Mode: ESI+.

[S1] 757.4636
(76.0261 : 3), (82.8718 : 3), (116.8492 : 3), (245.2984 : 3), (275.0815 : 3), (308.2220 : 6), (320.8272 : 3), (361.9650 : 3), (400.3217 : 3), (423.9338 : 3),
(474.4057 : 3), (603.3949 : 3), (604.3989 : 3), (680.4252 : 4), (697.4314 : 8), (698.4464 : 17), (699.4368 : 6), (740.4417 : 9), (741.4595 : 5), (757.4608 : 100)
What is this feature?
Ion formula probably C42H65N2O10+. A better scan would help confirm this. Observed at 8.0 min.
Annotated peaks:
- 757.4608 = C42H65N2O10+ (precursor)
- 698.4464 = C40H62N2O8+•
- 697.4314 = C41H61O9+
- 604.3989 = C38H54NO5+
- 474.4057 = C34H52N+
- 308.2220 = C18H30NO3+
- 275.0815 = C17H11N2O2+

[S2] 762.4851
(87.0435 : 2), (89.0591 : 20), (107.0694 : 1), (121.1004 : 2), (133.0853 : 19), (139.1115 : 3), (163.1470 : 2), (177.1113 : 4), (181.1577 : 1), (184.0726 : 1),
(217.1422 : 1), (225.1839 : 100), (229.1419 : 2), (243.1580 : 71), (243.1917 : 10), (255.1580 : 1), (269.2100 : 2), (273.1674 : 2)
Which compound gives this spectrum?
Ion formula probably C35H72NO16+. Observed at 7.9 min.
Annotated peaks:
- 243.1580 = C13H23O4+
- 225.1839 = C14H25O2+
- 177.1113 = C8H17O4+
- 133.0853 = C6H13O3+
- 89.0591 = C4H9O2+

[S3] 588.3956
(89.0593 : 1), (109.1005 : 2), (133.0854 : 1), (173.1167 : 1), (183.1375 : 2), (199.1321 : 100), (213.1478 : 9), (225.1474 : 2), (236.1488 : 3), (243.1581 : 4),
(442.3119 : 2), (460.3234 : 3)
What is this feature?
Likely formula C27H54O12 ([M+NH4]+, ion C27H58NO12+). Observed at 7.4 min.
Annotated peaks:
- 213.1478 = C12H21O3+
- 199.1321 = C11H19O3+

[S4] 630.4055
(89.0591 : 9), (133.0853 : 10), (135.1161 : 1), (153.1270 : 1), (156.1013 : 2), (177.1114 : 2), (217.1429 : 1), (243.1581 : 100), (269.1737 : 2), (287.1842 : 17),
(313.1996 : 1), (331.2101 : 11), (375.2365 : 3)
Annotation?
Likely formula C29H56O13 ([M+NH4]+, ion C29H60NO13+). Observed at 7.0 min.
Annotated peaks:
- 331.2101 = C17H31O6+
- 287.1842 = C15H27O5+
- 243.1581 = C13H23O4+
- 133.0853 = C6H13O3+
- 89.0591 = C4H9O2+
Chance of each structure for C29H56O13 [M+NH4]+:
- 9% O=C(O)CCCCCCCCCC(=O)OCCOCCOCCOCCOCCOCCOCCOCCOCCO (in silico)
- 3% O=C(CCCCCCCCCC(=O)OCCOCCOCCOCCOCCO)OCCOCCOCCOCCO (in silico)
- 88% not listed

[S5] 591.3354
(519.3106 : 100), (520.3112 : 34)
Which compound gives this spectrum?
Likely formula C27H52O12 ([M+Na]+, ion C27H52NaO12+). This ion alone may not settle the call. Observed at 7.7 min.
Annotated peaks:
- 519.3106 = C24H48NaO10+

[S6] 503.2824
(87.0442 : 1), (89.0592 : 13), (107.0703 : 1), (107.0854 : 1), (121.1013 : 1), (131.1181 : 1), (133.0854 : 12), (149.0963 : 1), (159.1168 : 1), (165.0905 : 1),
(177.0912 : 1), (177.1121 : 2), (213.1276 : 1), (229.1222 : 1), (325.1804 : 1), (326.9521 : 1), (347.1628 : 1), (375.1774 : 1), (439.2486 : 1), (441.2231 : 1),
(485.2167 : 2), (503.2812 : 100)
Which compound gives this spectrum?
Likely formula C23H44O10 ([M+Na]+, ion C23H44NaO10+). This ion alone may not settle the call. Observed at 6.9 min.
Annotated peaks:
- 503.2812 = C23H44NaO10+ (precursor)
- 229.1222 = C15H17O2+
- 213.1276 = C15H17O+
- 177.1121 = C8H17O4+
- 177.0912 = C11H13O2+
- 165.0905 = C10H13O2+
- 159.1168 = C12H15+
- 149.0963 = C10H13O+
- 133.0854 = C6H13O3+
- 121.1013 = C9H13+
- 107.0854 = C8H11+
- 107.0703 = C4H11O3+
- 89.0592 = C4H9O2+
- 87.0442 = C4H7O2+

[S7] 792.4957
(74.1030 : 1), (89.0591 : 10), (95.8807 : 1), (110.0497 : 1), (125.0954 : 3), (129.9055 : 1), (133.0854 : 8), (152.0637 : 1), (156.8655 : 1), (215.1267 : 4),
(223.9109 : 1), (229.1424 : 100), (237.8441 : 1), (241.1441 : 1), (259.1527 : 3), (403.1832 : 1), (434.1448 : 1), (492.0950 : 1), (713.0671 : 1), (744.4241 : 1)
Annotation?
Likely formula C36H70O17 ([M+NH4]+, ion C36H74NO17+). Observed at 7.4 min.
Annotated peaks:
- 229.1424 = C12H21O4+
- 133.0854 = C6H13O3+
- 89.0591 = C4H9O2+
Chance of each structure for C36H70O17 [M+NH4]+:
- 13% COC(=O)CCCCCCCC(=O)OCCOCCOCCOCCOCCOCCOCCOCCOCCOCCOCCOCCOCCO (in silico)
- 3% O=C(O)CCCCCCCCC(=O)OCCOCCOCCOCCOCCOCCOCCOCCOCCOCCOCCOCCOCCO (in silico)
- 84% not listed

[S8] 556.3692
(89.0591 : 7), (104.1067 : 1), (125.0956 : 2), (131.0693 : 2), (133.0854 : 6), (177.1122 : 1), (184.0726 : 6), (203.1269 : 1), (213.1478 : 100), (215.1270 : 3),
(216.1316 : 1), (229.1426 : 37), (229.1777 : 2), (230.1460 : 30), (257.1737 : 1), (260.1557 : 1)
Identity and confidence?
Composition C26H54NO11+; not identified further. A better scan would help confirm this. Observed at 7.1 min.
Annotated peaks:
- 229.1426 = C12H21O4+
- 213.1478 = C12H21O3+
- 133.0854 = C6H13O3+
- 89.0591 = C4H9O2+

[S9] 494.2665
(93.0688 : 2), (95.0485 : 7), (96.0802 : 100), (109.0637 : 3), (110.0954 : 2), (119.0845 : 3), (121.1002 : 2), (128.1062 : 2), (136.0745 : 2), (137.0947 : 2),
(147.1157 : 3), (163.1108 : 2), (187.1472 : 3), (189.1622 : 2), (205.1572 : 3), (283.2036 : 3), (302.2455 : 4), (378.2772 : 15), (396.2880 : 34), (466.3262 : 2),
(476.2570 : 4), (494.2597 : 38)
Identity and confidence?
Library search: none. Formula: undetermined. Precursor loses H3PO4 to 396.2880. Low-mass fragments fit 96.0802 C6H10N+. Observed at 6.8 min.

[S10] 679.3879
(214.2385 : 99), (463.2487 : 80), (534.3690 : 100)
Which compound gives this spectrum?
Ion formula probably C31H60NaO14+. This ion alone may not settle the call. Observed at 7.8 min.

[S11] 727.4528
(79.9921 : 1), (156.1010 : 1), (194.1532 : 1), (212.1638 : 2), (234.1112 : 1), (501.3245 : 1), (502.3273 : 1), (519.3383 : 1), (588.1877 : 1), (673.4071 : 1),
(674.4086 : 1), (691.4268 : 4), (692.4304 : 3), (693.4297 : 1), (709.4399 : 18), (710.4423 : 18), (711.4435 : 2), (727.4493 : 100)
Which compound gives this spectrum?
Likely formula C41H62N2O9 ([M+H]+, ion C41H63N2O9+). Observed at 7.3 min.

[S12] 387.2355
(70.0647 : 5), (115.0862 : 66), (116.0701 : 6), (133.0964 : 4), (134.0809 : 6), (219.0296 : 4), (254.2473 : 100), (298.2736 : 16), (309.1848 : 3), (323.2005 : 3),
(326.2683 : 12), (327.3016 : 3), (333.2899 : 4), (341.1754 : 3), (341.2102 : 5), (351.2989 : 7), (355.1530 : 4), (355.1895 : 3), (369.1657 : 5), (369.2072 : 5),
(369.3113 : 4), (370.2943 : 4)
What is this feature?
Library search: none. Formula: undetermined. Low-mass fragments fit 134.0809 C5H12NO3+, 116.0701 C5H10NO2+, 115.0862 C5H11N2O+, 70.0647 C4H8N+. Observed at 8.2 min.

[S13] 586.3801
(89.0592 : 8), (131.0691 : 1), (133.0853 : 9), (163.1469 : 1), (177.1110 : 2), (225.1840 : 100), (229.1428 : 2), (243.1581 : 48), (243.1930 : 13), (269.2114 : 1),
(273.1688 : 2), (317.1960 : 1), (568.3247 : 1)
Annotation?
Likely formula C27H52O12 ([M+NH4]+, ion C27H56NO12+). Observed at 7.7 min.
Annotated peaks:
- 243.1581 = C13H23O4+
- 225.1840 = C14H25O2+
- 133.0853 = C6H13O3+
- 89.0592 = C4H9O2+

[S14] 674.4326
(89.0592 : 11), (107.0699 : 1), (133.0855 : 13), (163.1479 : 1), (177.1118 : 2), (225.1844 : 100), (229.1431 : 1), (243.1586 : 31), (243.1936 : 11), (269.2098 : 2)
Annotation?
Likely formula C31H60O14 ([M+NH4]+, ion C31H64NO14+). A better scan would help confirm this. Observed at 7.8 min.
Annotated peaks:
- 243.1936 = C14H27O3+
- 243.1586 = C13H23O4+
- 225.1844 = C14H25O2+
- 133.0855 = C6H13O3+
- 89.0592 = C4H9O2+

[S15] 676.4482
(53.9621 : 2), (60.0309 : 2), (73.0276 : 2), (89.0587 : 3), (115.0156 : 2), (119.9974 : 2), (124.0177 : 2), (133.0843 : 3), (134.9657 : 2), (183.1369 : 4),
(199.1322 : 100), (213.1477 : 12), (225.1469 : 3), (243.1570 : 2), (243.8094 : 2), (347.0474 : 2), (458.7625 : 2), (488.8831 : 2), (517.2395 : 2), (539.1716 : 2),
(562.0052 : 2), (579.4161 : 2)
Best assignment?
Likely formula C31H62O14 ([M+NH4]+, ion C31H66NO14+). Observed at 7.5 min.
Annotated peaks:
- 213.1477 = C12H21O3+
- 199.1322 = C11H19O3+

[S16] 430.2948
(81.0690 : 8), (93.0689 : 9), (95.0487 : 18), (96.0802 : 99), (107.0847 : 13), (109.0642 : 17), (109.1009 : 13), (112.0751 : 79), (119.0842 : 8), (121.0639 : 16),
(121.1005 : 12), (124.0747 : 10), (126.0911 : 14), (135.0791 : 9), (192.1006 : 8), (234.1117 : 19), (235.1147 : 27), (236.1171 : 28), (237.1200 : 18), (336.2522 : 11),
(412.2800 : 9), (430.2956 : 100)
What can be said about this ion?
Ion formula probably C26H40NO4+. Observed at 7.0 min.
Annotated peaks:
- 430.2956 = C26H40NO4+ (precursor)
- 336.2522 = C20H34NO3+
- 234.1117 = C13H16NO3+
- 192.1006 = C11H14NO2+
- 135.0791 = C9H11O+
- 126.0911 = C7H12NO+
- 124.0747 = C7H10NO+
- 121.1005 = C9H13+
- 121.0639 = C8H9O+
- 119.0842 = C9H11+
- 112.0751 = C6H10NO+
- 109.1009 = C8H13+
- 109.0642 = C7H9O+
- 107.0847 = C8H11+
- 96.0802 = C6H10N+
- 95.0487 = C6H7O+
- 93.0689 = C7H9+
- 81.0690 = C6H9+

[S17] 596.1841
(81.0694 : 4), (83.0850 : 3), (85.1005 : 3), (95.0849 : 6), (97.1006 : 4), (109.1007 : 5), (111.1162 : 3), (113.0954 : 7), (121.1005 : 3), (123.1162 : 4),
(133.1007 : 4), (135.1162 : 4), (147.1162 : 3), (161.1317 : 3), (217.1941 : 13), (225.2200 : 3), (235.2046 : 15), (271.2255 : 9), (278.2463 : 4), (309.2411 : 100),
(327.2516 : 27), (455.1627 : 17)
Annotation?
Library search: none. Formula: undetermined. Precursor loses C2H8NO4P to 455.1627. Low-mass fragments fit 95.0849 C7H11+. Observed at 7.9 min.

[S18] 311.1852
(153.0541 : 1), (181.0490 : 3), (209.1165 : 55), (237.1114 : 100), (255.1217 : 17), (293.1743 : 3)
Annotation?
Likely formula C17H26O5 ([M+H]+, ion C17H27O5+). Observed at 8.1 min.
Annotated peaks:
- 255.1217 = C13H19O5+
- 237.1114 = C13H17O4+
- 209.1165 = C12H17O3+

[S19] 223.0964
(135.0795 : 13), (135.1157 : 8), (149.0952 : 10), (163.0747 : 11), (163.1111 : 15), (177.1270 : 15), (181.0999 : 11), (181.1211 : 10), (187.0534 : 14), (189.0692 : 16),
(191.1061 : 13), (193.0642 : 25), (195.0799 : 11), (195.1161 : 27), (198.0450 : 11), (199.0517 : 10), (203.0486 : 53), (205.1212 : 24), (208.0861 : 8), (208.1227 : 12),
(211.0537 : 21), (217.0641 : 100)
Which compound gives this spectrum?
Composition C12H15O4+; not identified further. A better scan would help confirm this. Observed at 7.8 min.

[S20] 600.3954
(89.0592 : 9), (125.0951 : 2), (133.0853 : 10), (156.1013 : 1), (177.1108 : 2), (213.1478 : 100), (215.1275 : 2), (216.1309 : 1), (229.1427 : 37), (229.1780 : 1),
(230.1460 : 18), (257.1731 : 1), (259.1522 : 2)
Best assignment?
Likely formula C28H54O12 ([M+NH4]+, ion C28H58NO12+). Observed at 7.2 min.
Annotated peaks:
- 229.1427 = C12H21O4+
- 213.1478 = C12H21O3+
- 133.0853 = C6H13O3+
- 89.0592 = C4H9O2+

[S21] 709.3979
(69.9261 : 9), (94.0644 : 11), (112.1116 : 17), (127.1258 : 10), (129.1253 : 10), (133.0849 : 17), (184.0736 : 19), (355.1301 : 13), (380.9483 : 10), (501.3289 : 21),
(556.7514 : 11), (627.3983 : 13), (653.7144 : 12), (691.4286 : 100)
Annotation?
Composition C32H62NaO15+; not identified further. This ion alone may not settle the call. Observed at 7.3 min.

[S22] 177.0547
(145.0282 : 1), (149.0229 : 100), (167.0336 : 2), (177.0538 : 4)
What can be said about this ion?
Composition C10H9O3+; not identified further. Observed at 7.8 min.
Annotated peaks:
- 177.0538 = C10H9O3+ (precursor)
- 149.0229 = C8H5O3+
Chance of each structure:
- 28% Monoethyl phthalate, CCOC(=O)c1ccccc1C(=O)O as [M+H-H2O]+
- 8% 3,4-dihydro-2-benzoxepine-1,5-dione, O=C1CCOC(=O)c2ccccc21 as [M+H]+
- 64% not listed

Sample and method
Source given for the study: environmental samples
Instrument: LTQ Orbitrap Elite
Study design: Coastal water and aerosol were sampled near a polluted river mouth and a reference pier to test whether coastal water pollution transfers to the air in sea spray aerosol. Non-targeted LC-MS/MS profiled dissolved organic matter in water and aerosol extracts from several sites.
Sample: site: Imperial Beach; latitude and longitude as deposited: 32.58 N, 117.13 W; setting: surf zone; material: seawater or river water; method: LC-MS/MS positive mode, LTQ Orbitrap Elite; extract: PPL solid-phase extraction
Dataset: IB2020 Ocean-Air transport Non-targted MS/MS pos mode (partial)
